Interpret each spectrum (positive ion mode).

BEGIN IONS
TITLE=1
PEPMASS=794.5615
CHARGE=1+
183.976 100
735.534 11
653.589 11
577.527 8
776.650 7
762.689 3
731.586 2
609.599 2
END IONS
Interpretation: Best ion formula, uncertain: C45H81NO8P+. A better scan would help confirm this. Retention 2845 s.
Annotated peaks: 577.527 C34H74O4P+

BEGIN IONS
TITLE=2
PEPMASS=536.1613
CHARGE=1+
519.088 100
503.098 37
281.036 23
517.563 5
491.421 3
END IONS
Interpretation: Likely siloxane background ion. A better scan would help confirm this. Retention 2847 s.

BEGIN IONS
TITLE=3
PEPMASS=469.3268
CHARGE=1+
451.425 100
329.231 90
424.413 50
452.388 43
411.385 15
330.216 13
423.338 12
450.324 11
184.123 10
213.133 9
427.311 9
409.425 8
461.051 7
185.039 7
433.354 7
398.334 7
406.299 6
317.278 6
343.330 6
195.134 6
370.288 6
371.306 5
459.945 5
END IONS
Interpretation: Best ion formula, uncertain: C28H46NaO4+. Another ion of the same compound would help confirm this. Retention 2857 s.

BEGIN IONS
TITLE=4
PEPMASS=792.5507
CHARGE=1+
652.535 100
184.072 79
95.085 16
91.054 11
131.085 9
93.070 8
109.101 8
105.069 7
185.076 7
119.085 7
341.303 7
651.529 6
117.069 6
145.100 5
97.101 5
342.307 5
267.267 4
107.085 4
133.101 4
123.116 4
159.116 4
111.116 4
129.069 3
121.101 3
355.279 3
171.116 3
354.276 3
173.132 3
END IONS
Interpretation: Ion formula C45H79NO8P+; adduct and structure open. Likely class: Glycerophospholipids. Retention 3236 s.
Annotated peaks: 91.054 C7H7+ | 93.070 C7H9+ | 95.085 C7H11+ | 97.101 C7H13+ | 105.069 C8H9+ | 107.085 C8H11+ | 109.101 C8H13+ | 117.069 C9H9+ | 119.085 C9H11+ | 131.085 C10H11+ | 145.100 C11H13+ | 184.072 C5H15NO4P+ | 267.267 C18H35O+ | 341.303 C21H41O3+

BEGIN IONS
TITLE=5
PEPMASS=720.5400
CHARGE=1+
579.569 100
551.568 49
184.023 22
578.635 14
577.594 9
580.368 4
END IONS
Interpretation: Formula candidates: C39H80NO6P2+ 0.19. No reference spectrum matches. Retention 3243 s.

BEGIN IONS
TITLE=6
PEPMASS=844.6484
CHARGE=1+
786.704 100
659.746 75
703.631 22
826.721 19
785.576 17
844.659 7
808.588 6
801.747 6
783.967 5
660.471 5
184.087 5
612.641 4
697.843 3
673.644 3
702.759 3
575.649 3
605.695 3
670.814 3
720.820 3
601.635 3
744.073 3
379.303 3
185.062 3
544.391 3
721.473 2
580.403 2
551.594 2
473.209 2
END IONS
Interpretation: Mass differences fit C3H9N to 785.576, C2H8NO4P to 703.631. No formula scored well. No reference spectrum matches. Retention 3333 s.

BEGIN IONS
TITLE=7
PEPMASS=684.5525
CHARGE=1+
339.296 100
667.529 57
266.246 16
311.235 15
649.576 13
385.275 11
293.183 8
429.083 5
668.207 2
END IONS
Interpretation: Best ion formula, uncertain: C43H74NO5+. A better scan would help confirm this. Retention 3354 s.

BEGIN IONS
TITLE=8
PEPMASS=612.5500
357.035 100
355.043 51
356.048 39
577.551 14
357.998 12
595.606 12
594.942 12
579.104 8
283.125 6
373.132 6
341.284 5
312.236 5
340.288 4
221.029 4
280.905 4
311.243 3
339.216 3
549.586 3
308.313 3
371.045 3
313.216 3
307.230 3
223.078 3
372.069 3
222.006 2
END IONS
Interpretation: Ion formula C37H74NO5+; adduct and structure open. A better scan would help confirm this. Much of the strong signal is not assigned to this ion. Retention 3385 s.

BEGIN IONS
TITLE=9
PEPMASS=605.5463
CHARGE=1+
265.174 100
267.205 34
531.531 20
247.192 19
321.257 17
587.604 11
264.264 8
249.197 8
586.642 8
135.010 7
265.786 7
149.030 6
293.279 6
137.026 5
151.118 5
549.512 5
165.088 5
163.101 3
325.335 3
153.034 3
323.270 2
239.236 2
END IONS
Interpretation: Best ion formula, uncertain: C39H73O4+. Retention 3419 s.

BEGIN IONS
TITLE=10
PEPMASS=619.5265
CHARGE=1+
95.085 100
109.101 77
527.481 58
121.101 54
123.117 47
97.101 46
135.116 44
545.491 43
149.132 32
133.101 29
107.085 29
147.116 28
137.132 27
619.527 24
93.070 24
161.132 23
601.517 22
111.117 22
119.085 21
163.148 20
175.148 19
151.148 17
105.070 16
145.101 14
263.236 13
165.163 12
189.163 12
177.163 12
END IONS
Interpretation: Best ion formula, uncertain: C39H71O5+. Retention 3419 s.
Annotated peaks: 93.070 C7H9+ | 95.085 C7H11+ | 97.101 C7H13+ | 105.070 C8H9+ | 107.085 C8H11+ | 109.101 C8H13+ | 111.117 C8H15+ | 119.085 C9H11+ | 121.101 C9H13+ | 123.117 C9H15+ | 133.101 C10H13+ | 135.116 C10H15+ | 137.132 C10H17+ | 145.101 C11H13+ | 147.116 C11H15+ | 149.132 C11H17+ | 151.148 C11H19+ | 161.132 C12H17+ | 163.148 C12H19+ | 165.163 C12H21+ | 175.148 C13H19+ | 177.163 C13H21+ | 189.163 C14H21+ | 263.236 C18H31O+ | 527.481 C36H63O2+ (C3H8O3 lost) | 545.491 C36H65O3+ (C3H6O2 lost) | 601.517 C39H69O4+ (H2O lost) | 619.527 C39H71O5+ precursor

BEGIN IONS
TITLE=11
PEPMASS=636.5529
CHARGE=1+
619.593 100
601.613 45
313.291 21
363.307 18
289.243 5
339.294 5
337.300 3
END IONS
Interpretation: Likely inorganic or metal-containing ion. Retention 3447 s.

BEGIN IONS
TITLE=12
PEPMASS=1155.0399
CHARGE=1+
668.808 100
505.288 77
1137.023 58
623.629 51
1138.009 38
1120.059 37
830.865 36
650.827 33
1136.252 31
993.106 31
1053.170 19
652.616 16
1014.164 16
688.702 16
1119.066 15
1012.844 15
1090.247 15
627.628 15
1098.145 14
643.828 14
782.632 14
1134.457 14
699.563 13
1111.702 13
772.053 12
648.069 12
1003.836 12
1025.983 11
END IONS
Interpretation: Best ion formula, uncertain: C70H140NO10+. Another ion of the same compound would help confirm this. Retention 3505 s.

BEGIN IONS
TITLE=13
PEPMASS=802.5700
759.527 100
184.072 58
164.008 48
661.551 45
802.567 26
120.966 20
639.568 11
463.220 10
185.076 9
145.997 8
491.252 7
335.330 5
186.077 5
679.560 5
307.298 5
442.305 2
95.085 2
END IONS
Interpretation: Best ion formula, uncertain: C45H82NNaO7P+. A better scan would help confirm this. Retention 3554 s.
Annotated peaks: 145.997 C2H6NNaO3P+ | 164.008 C2H8NNaO4P+ | 307.298 C21H39O+ | 335.330 C23H43O+ | 463.220 C23H37NaO6P+ | 491.252 C25H41NaO6P+ | 759.527 C43H77NaO7P+ (C2H5N lost) | 802.567 C45H82NNaO7P+ precursor

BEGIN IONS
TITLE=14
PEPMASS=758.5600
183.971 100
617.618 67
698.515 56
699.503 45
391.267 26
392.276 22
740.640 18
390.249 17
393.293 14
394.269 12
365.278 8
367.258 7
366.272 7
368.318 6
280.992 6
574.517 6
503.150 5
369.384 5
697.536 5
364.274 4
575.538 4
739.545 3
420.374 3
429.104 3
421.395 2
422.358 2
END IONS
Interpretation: Best ion formula, uncertain: C40H82NNaO8P+. Another ion of the same compound would help confirm this. Much of the strong signal is not assigned to this ion. Retention 3571 s.

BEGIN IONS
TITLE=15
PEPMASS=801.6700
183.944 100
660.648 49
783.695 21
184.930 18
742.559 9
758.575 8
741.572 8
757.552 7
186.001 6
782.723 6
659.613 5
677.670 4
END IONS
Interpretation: Best ion formula, uncertain: C46H92N2O6P+. What was isolated is the M+2 isotope of that ion. Retention 3599 s.

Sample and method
Species: Mus musculus
MS platform: LTQ Orbitrap Velos
Material: lung
Time: 4 days
Method: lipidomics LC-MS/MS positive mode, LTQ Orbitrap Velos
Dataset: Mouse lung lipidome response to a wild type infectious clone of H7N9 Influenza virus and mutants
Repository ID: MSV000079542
